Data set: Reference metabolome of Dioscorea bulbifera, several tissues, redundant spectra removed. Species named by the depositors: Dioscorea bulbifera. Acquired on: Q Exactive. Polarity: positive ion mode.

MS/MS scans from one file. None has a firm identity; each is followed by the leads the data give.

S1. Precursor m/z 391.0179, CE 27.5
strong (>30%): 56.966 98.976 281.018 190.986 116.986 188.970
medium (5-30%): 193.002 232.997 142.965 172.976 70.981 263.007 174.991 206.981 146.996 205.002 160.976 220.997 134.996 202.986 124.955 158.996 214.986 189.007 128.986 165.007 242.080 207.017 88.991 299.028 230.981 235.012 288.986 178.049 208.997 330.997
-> Likely calcium adduct ion: CaC12H15O12+. (p = 0.76)

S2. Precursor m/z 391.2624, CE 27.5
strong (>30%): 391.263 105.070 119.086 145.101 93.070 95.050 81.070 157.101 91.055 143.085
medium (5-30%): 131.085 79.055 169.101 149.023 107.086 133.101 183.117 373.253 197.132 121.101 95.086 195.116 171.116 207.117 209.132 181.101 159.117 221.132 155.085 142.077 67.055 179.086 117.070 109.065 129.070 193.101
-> Tentative formulas, best first: C27H35O2+ 0.83; C19H39N2O4S+ 0.17. Assuming C27H35O2+: peaks explained: 373.253 C27H33O+, 221.132 C17H17+, 209.132 C16H17+, 207.117 C16H15+, 197.132 C15H17+, 195.116 C15H15+, 193.101 C15H13+, 183.117 C14H15+, 181.101 C14H13+, 179.086 C14H11+, 171.116 C13H15+, 169.101 C13H13+, 159.117 C12H15+, 157.101 C12H13+, 155.085 C12H11+, 145.101 C11H13+, 143.085 C11H11+, 133.101 C10H13+, 131.085 C10H11+, 129.070 C10H9+, 121.101 C9H13+, 119.086 C9H11+, 117.070 C9H9+, 109.065 C7H9O+, 107.086 C8H11+, 105.070 C8H9+, 95.086 C7H11+, 95.050 C6H7O+, 93.070 C7H9+, 91.055 C7H7+, 81.070 C6H9+, 79.055 C6H7+, 67.055 C5H7+. Losses from the precursor: H2O to 373.253.

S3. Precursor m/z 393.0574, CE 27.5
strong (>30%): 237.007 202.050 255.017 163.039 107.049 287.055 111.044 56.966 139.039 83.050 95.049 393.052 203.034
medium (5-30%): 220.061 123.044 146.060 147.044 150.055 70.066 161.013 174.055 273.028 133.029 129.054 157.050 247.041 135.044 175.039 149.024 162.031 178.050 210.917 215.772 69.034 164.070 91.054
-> Low-mass fragments fit 139.039 C7H7O3+, 123.044 C7H7O2+, 111.044 C6H7O2+, 107.049 C7H7O+, 95.049 C6H7O+, 91.054 C7H7+, 83.050 C5H7O+, 70.066 C4H8N+. Commonly read as 70.066 (proline immonium), though other structures fit.

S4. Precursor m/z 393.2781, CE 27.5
strong (>30%): 119.086 [C9H11+] 105.070 [C8H9+] 81.070 [C6H9+] 145.101 [C11H13+] 93.070 [C7H9+] 91.055 [C7H7+] 95.050 [C6H7O+] 133.101 [C10H13+] 107.086 [C8H11+] 157.102 [C12H13+] 159.117 [C12H15+] 95.086 [C7H11+] 121.101 [C9H13+] 131.085 [C10H11+] 143.086 [C11H11+] 79.055 [C6H7+]
medium (5-30%): 169.101 [C13H13+] 67.055 [C5H7+] 171.117 [C13H15+] 69.939 109.101 [C8H13+] 69.070 [C5H9+] 147.117 [C11H15+] 121.065 [C8H9O+] 142.078 [C11H10+•] 109.065 [C7H9O+] 129.070 [C10H9+] 144.093 [C11H12+•] 161.096 [C11H13O+] 117.070 [C9H9+] 135.117 [C10H15+] 183.117 [C14H15+] 161.133 [C12H17+] 173.133 [C13H17+] 155.085 [C12H11+] 209.133 [C16H17+]
-> Ion C27H37O2+, likely [M+H]+ of C27H36O2; structure open. (p = 0.74).
Possible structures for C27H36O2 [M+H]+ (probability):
3-hydroxy-10'-apo-alpha-carotenal, CC(C=CC=O)=CC=CC=C(C)C=CC=C(C)C=CC1C(C)=CC(O)CC1(C)C: 37%
something else: 63%

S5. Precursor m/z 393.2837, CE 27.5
strong (>30%): 81.070 [C6H9+] 95.086 [C7H11+] 105.070 [C8H9+] 93.070 [C7H9+] 83.050 [C5H7O+] 107.086 [C8H11+] 267.194 119.086 [C9H11+] 110.071 121.101 [C9H13+] 109.101 [C8H13+] 147.117 [C11H15+] 111.081 [C7H11O+] 85.065 [C5H9O+] 95.050 [C6H7O+] 67.055 [C5H7+] 249.185 133.101 [C10H13+] 79.055 [C6H7+]
medium (5-30%): 145.101 [C11H13+] 91.055 [C7H7+] 69.070 [C5H9+] 131.085 [C10H11+] 213.163 [C16H21+] 123.117 [C9H15+] 113.060 [C6H9O2+] 55.055 [C4H7+] 231.174 161.132 [C12H17+] 159.117 [C12H15+] 157.101 [C12H13+] 135.117 [C10H15+] 169.122 [C10H17O2+] 156.076 187.148 [C14H19+] 97.065 [C6H9O+]
-> Ion formula probably C20H41O7+. (p = 0.56)

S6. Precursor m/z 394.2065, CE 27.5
strong (>30%): 137.059 [C8H9O2+] 197.117 [C11H17O3+] 349.128 179.107 [C11H15O2+] 105.070 [C8H9+] 331.117 359.112 133.101 [C10H13+] 377.123 288.058 376.122 107.049 [C7H7O+]
medium (5-30%): 207.065 [C11H11O4+] 147.044 [C9H7O2+] 123.044 [C7H7O2+] 72.081 243.064 69.985 81.071 [C6H9+] 287.055 161.096 [C11H13O+] 175.039 [C10H7O3+] 119.049 [C8H7O+] 120.081 91.055 [C7H7+] 99.044 [C5H7O2+] 70.066 55.019 [C3H3O+] 109.065 [C7H9O+] 245.044 216.086 [C9H14NO5+] 108.053 220.097 85.029 [C4H5O2+] 79.055 [C6H7+] 109.028 [C6H5O2+]
-> Ion formula probably C17H32NO9+. (p = 0.54)

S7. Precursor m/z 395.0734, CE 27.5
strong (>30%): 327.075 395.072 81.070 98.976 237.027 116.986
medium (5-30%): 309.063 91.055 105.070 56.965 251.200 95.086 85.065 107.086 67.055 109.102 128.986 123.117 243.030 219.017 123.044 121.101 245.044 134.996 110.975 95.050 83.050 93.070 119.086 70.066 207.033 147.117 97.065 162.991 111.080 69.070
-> Low-mass fragments fit 147.117 C11H15+, 123.117 C9H15+, 123.044 C7H7O2+, 121.101 C9H13+, 119.086 C9H11+, 111.080 C7H11O+, 109.102 C8H13+, 107.086 C8H11+, 105.070 C8H9+, 97.065 C6H9O+, 95.086 C7H11+, 95.050 C6H7O+, 93.070 C7H9+, 91.055 C7H7+, 85.065 C5H9O+, 83.050 C5H7O+, 81.070 C6H9+, 70.066 C4H8N+, 69.070 C5H9+. Commonly read as 91.055 (benzyl or tropylium), though other structures fit.

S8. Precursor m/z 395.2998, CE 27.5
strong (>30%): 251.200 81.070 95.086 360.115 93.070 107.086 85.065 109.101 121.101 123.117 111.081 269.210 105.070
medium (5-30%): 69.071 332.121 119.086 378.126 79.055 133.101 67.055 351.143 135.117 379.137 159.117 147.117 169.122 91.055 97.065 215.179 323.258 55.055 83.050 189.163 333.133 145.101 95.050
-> Tentative formulas, best first: C20H43O7+ 0.48. Low-mass fragments fit 169.122 C10H17O2+, 159.117 C12H15+, 147.117 C11H15+, 145.101 C11H13+, 135.117 C10H15+, 133.101 C10H13+, 123.117 C9H15+, 121.101 C9H13+, 119.086 C9H11+, 111.081 C7H11O+, 109.101 C8H13+, 107.086 C8H11+, 105.070 C8H9+, 97.065 C6H9O+, 95.086 C7H11+, 95.050 C6H7O+, 93.070 C7H9+, 91.055 C7H7+, 85.065 C5H9O+, 83.050 C5H7O+, 81.070 C6H9+, 79.055 C6H7+. Commonly read as 91.055 (benzyl or tropylium), though other structures fit.

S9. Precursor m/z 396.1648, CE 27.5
strong (>30%): 85.029 [C4H5O2+] 333.133 [C18H21O6+ (CH5NO2 lost)] 176.071 [C10H10NO2+] 204.065 [C11H10NO3+] 163.039 [C9H7O3+] 145.049 [C6H9O4+] 315.121 [C18H19O5+ (CH7NO3 lost)] 351.144 [C18H23O7+ (CH3NO lost)] 97.029 [C5H5O2+]
medium (5-30%): 109.029 [C6H5O2+] 127.039 [C6H7O3+] 161.096 [C11H13O+] 69.034 [C4H5O+] 199.015 81.034 [C5H5O+] 159.080 [C11H11O+] 163.075 [C10H11O2+] 123.044 [C7H7O2+] 187.038 [C11H7O3+] 199.096 [C10H15O4+] 222.076 [C11H12NO4+] 135.044 [C8H7O2+] 91.055 [C7H7+] 148.076 195.117 [C15H15+] 70.066 241.122 [C16H17O2+] 55.019 [C3H3O+] 161.059 [C10H9O2+] 162.055 [C9H8NO2+] 287.127 [C17H19O4+] 84.081 379.139 [C19H23O8+ (NH3 lost)] 206.093 61.029 [C2H5O2+] 131.085 [C10H11+]
-> Ion formula probably C19H26NO8+. (p = 0.83)

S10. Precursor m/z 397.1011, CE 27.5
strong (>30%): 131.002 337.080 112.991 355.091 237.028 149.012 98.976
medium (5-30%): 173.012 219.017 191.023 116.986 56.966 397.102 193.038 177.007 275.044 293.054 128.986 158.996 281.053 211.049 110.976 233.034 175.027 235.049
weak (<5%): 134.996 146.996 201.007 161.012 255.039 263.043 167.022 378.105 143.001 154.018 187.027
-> Likely calcium adduct ion: CaC13H25O11+. (p = 0.87)

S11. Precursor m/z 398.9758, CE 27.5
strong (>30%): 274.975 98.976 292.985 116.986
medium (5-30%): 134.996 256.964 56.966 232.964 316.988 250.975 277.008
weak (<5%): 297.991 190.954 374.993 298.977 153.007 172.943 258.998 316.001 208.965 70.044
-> Reads as inorganic or metal-containing ion. (p = 0.80)

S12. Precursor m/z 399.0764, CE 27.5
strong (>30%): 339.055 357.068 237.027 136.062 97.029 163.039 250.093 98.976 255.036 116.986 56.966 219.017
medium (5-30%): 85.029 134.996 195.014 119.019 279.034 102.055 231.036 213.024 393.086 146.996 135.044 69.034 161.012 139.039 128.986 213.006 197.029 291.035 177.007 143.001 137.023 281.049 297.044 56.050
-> Losses from the precursor: C2H4O2 to 339.055. Low-mass fragments fit 139.039 C7H7O3+, 136.062 C5H6N5+, 102.055 C4H8NO2+, 97.029 C5H5O2+, 85.029 C4H5O2+. Commonly read as 136.062 (protonated adenine), though other structures fit.

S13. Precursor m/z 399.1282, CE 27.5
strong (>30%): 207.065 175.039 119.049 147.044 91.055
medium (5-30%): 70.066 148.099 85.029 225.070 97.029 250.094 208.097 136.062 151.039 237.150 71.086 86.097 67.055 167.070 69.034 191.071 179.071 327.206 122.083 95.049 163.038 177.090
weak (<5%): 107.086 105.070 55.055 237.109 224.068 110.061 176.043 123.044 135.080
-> Low-mass fragments fit 167.070 C9H11O3+, 136.062 C5H6N5+, 97.029 C5H5O2+, 95.049 C6H7O+, 91.055 C7H7+, 86.097 C5H12N+, 85.029 C4H5O2+, 69.034 C4H5O+, 67.055 C5H7+. Commonly read as 91.055 (benzyl or tropylium), though other structures fit.

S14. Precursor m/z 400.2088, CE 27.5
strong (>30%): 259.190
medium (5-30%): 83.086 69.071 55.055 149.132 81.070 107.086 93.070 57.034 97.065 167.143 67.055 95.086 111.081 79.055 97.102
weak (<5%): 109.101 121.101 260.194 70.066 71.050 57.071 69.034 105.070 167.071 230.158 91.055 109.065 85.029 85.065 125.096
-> Losses from the precursor: C2H8NO4P to 259.190. Low-mass fragments fit 167.143 C11H19O+, 149.132 C11H17+, 111.081 C7H11O+, 107.086 C8H11+, 97.102 C7H13+, 97.065 C6H9O+, 95.086 C7H11+, 93.070 C7H9+, 83.086 C6H11+, 81.070 C6H9+, 79.055 C6H7+.

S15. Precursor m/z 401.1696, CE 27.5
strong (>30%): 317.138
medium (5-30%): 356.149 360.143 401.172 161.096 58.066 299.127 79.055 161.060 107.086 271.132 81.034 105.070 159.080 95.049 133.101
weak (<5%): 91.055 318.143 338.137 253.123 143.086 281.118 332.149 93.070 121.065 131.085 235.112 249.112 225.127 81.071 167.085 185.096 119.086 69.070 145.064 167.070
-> Tentative formulas, best first: C21H25N2O6+ 0.45. Losses from the precursor: CH3NO to 356.149. Low-mass fragments fit 133.101 C10H13+, 107.086 C8H11+, 105.070 C8H9+, 95.049 C6H7O+, 81.034 C5H5O+, 79.055 C6H7+.

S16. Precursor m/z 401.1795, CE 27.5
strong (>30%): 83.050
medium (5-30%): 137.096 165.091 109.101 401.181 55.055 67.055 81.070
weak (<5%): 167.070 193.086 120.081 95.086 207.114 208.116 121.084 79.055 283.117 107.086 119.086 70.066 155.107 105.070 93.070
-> Low-mass fragments fit 137.096 C9H13O+, 109.101 C8H13+, 83.050 C5H7O+, 81.070 C6H9+.
